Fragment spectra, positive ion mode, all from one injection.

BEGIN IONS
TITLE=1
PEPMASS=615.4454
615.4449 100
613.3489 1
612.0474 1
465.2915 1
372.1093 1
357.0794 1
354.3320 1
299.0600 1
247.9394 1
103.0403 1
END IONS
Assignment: Best ion formula, uncertain: C32H64NaO9+. This ion alone may not settle the call. RT 8.0 min.

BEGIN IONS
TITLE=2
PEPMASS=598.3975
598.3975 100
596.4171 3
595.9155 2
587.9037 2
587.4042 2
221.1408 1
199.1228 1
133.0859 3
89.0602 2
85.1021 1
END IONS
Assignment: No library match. No confident formula. Fragments with one fitting formula: 133.0859 C6H13O3+, 89.0602 C4H9O2+. RT 8.0 min.

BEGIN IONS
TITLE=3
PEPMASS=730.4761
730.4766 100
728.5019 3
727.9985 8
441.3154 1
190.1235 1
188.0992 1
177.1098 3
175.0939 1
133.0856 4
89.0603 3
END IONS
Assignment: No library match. No confident formula. Fragments with one fitting formula: 133.0856 C6H13O3+. RT 7.9 min.
